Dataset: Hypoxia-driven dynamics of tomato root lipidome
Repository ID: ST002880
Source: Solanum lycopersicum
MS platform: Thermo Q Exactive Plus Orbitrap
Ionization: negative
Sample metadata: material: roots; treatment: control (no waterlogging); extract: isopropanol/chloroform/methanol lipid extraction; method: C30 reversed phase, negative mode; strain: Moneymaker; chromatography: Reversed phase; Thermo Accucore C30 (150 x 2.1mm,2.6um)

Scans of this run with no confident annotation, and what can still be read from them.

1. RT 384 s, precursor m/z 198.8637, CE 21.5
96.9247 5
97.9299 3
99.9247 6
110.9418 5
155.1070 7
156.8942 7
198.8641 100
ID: Likely inorganic or metal-containing ion. The spectrum may be mixed.

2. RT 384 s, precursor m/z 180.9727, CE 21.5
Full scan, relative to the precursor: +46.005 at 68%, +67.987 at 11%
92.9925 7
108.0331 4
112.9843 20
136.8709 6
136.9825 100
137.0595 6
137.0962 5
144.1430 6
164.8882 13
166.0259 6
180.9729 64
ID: Likely inorganic or metal-containing ion.

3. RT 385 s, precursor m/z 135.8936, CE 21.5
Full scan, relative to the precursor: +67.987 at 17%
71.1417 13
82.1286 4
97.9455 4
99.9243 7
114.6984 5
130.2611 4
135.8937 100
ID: Likely inorganic or metal-containing ion. This scan alone may not settle the call.

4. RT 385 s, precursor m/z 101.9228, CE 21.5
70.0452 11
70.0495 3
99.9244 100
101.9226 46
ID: Likely inorganic or metal-containing ion. This scan alone may not settle the call. The spectrum may be mixed.

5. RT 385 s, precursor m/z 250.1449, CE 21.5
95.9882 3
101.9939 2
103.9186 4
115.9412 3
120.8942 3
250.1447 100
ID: Likely inorganic or metal-containing ion. This scan alone may not settle the call.

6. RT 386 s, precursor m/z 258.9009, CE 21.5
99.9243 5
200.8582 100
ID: Likely inorganic or metal-containing ion. This scan alone may not settle the call.

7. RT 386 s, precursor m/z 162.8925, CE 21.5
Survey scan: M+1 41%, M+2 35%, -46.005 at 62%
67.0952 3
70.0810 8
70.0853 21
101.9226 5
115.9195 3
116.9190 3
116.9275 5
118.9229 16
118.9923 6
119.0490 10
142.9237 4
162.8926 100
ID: Likely inorganic or metal-containing ion. This scan alone may not settle the call.

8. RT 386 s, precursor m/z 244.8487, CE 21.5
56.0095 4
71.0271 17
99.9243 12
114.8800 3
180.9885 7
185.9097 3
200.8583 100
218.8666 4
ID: Likely inorganic or metal-containing ion.

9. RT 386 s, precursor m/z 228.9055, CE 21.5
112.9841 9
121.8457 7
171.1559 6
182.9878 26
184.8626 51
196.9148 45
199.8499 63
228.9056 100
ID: Likely inorganic or metal-containing ion. The spectrum may be mixed.

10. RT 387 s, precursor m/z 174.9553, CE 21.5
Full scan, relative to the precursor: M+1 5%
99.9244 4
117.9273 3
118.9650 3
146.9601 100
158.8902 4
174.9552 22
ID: Likely inorganic or metal-containing ion.

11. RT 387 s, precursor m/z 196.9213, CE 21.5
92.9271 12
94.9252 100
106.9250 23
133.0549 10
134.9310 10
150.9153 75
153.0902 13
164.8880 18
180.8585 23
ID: Likely inorganic or metal-containing ion.

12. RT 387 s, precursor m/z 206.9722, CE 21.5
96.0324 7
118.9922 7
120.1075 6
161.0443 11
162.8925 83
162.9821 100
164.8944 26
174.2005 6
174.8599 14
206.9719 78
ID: Likely inorganic or metal-containing ion. The spectrum may be mixed.

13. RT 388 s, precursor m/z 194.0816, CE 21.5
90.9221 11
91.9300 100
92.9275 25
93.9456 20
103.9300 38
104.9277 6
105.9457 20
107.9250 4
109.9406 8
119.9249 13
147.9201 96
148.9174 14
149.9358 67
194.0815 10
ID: Likely inorganic or metal-containing ion. The spectrum may be mixed.

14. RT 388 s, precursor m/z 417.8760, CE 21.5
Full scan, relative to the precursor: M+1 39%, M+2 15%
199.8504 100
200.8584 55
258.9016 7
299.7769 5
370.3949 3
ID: Likely inorganic or metal-containing ion.

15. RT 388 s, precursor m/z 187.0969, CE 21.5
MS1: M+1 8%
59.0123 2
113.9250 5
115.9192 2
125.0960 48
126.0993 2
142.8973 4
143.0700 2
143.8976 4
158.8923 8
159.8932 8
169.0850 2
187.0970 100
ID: Likely inorganic or metal-containing ion. This scan alone may not settle the call.
